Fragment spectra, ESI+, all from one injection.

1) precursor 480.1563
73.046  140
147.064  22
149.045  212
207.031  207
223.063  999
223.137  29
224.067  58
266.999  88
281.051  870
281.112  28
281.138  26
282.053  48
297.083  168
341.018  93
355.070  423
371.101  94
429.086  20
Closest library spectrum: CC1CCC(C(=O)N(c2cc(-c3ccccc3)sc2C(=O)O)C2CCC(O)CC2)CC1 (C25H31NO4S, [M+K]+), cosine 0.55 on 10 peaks; too weak to name it. Elutes at 266 s.

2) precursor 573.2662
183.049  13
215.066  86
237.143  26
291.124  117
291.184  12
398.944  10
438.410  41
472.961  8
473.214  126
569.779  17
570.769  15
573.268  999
Best ion formula, uncertain: C29H42NaO10+. Confidence 0.66. Elutes at 270 s.
Annotated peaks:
  183.049 = C5H11O7+
  215.066 = C11H12NaO3+
  573.268 = precursor
Possible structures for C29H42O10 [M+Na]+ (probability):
  CC=C(C)C(=O)OC1CC(O)C2(CO2)C2(COC(C)=O)C(OC(C)=O)CC(C)C(C)(C3CC4CCOC4O3)C12, p=11%
  none of these, p=89%

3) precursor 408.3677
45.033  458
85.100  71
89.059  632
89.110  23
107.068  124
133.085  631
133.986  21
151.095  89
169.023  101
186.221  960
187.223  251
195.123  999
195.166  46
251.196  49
Best ion formula, uncertain: C22H50NO5+. Confidence 0.53. Elutes at 276 s.
Annotated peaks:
  45.033 = C2H5O+
  85.100 = C6H13+
  151.095 = C6H15O4+
  186.221 = C12H28N+
  195.123 = C8H19O5+

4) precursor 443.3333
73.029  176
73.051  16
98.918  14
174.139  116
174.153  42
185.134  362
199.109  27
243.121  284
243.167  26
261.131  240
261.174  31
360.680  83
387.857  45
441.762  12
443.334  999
Best ion formula, uncertain: C23H48NaO6+. This scan alone may not settle the call. Elutes at 294 s.

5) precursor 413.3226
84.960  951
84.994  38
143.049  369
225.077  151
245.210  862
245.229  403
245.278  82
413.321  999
Best ion formula, uncertain: C22H46NaO5+. This scan alone may not settle the call. Elutes at 285 s.

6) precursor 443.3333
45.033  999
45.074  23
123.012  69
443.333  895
Best ion formula, uncertain: C23H48NaO6+. This scan alone may not settle the call. Confidence 0.80. Elutes at 291 s.
Annotated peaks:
  45.033 = C2H5O+
  443.333 = precursor
Possible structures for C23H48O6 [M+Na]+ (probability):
  2-[2-[2-[2-(2-tridecoxyethoxy)ethoxy]ethoxy]ethoxy]ethanol, CCCCCCCCCCCCCOCCOCCOCCOCCOCCO, p=20%
  CC(C)CCCCCCCCCCOCCOCCOCCOCCOCCO, p=3%
  none of these, p=77%

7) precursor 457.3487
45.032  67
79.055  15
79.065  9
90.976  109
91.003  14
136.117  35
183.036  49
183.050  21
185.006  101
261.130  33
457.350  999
Best ion formula, uncertain: C24H50NaO6+. Another ion of the same compound would help confirm this. Elutes at 281 s.

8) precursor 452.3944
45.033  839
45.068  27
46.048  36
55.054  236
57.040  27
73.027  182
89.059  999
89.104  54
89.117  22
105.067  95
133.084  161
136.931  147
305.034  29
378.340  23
C24H54NO6+; most likely C24H50O6 as [M+NH4]+. No structure assigned. Class: Organooxygen compounds. This scan alone may not settle the call. Confidence 0.90. Elutes at 272 s.
Annotated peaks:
  45.033 = C2H5O+
  55.054 = C4H7+
Possible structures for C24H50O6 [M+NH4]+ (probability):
  CCCCCCCCCCCCCCOCCOCCOCCOCCOCCO, p=38%
  CCCCCCCCCCCCC(C)OCCOCCOCCOCCOCCO (in silico), p=4%
  none of these, p=58%

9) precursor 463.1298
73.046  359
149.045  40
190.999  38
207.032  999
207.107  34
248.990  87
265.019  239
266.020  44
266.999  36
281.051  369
Likely siloxane background ion. Confidence 0.95. Elutes at 267 s.

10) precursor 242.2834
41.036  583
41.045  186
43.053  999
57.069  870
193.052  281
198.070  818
Ion formula C16H36N+; adduct and structure open. Class: Organonitrogen compounds. This scan alone may not settle the call. Confidence 0.98. Elutes at 294 s.
Annotated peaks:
  43.053 = C3H7+
  57.069 = C4H9+

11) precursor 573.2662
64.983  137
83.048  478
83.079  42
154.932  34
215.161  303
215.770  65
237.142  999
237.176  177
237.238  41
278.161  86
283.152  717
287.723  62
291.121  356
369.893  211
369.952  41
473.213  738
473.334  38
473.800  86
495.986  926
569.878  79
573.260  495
Best ion formula, uncertain: C29H42NaO10+. Elutes at 270 s.

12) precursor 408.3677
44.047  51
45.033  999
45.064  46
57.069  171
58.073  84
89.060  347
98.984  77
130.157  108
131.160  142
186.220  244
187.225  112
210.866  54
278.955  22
Best ion formula, uncertain: C22H50NO5+. This scan alone may not settle the call. Confidence 0.77. Elutes at 276 s.
Annotated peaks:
  45.033 = C2H5O+
  57.069 = C4H9+
  186.220 = C12H28N+

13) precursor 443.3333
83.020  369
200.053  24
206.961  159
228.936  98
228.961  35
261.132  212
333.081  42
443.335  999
Best ion formula, uncertain: C23H48NaO6+. This scan alone may not settle the call. Elutes at 280 s.

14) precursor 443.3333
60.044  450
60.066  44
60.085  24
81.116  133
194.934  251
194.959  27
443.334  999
Best ion formula, uncertain: C23H48NaO6+. This scan alone may not settle the call. Elutes at 283 s.

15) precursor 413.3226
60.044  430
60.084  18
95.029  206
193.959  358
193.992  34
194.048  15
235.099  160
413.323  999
Best ion formula, uncertain: C22H46NaO5+. This scan alone may not settle the call. Much of the strong signal is not assigned to this ion. Elutes at 281 s.

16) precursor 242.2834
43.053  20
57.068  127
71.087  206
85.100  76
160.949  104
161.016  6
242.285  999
Ion formula C16H36N+; adduct and structure open. This scan alone may not settle the call. Elutes at 282 s.

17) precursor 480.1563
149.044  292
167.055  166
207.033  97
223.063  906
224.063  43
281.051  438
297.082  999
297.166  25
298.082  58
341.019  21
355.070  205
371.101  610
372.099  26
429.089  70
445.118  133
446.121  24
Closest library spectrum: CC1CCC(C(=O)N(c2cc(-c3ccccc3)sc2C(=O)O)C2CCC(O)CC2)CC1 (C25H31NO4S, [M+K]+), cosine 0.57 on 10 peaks; too weak to name it. Losses from the precursor: H2O + NH3 to 445.118. Elutes at 266 s.

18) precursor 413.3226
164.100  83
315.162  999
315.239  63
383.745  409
Best ion formula, uncertain: C22H46NaO5+. This scan alone may not settle the call. Much of the strong signal is not assigned to this ion. Elutes at 282 s.

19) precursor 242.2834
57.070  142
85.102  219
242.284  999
Ion formula C16H36N+; adduct and structure open. Class: Organonitrogen compounds. This scan alone may not settle the call. Confidence 0.98. Elutes at 277 s.
Annotated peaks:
  57.070 = C4H9+
  85.102 = C6H13+
  242.284 = precursor

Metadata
Source: Thapsia garganica
Preparation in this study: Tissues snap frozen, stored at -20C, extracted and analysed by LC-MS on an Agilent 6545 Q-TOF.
Data set: Thapsia Chemical Defense
